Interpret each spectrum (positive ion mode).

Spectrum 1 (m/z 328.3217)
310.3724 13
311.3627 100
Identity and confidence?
The ion is C20H42NO2+. Much of the strong signal is not assigned to this ion. Observed at 10.8 min.

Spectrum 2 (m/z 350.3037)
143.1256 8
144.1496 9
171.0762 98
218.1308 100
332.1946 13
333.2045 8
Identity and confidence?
The ion is C20H41NNaO2+. This ion alone may not settle the call. Observed at 10.8 min.

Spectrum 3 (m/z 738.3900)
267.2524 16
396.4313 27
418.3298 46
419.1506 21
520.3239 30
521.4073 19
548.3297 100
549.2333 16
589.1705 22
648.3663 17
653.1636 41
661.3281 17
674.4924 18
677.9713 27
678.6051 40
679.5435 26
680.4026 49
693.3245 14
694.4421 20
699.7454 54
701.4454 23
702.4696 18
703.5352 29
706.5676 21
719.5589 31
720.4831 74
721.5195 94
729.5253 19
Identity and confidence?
Best ion formula, uncertain: C42H57KN3O6+. This ion alone may not settle the call. Observed at 10.7 min.

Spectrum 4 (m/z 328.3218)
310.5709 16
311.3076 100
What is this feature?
The ion is C20H42NO2+. A better scan would help confirm this. Much of the strong signal is not assigned to this ion. Observed at 10.7 min.

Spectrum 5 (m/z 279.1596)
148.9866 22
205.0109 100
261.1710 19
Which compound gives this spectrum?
The ion is C16H23O4+. A better scan would help confirm this. Much of the strong signal is not assigned to this ion. Observed at 10.6 min.

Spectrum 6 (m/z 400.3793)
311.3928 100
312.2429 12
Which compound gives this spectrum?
The ion is C24H50NO3+. A better scan would help confirm this. Much of the strong signal is not assigned to this ion. Observed at 10.7 min.

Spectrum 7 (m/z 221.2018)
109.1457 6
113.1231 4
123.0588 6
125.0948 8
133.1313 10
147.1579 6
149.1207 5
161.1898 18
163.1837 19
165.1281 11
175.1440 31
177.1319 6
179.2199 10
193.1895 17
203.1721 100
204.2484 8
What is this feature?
Best ion formula, uncertain: C14H25N2+. A better scan would help confirm this. Observed at 10.8 min.

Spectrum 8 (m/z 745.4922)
203.0949 6
219.1403 100 C14H19O2+
672.2691 14
728.2973 61
What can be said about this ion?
Best ion formula, uncertain: C44H65N4O6+. This ion alone may not settle the call. (p = 0.69). Observed at 11.0 min.

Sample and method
MS platform: LTQ Velos ETD
Study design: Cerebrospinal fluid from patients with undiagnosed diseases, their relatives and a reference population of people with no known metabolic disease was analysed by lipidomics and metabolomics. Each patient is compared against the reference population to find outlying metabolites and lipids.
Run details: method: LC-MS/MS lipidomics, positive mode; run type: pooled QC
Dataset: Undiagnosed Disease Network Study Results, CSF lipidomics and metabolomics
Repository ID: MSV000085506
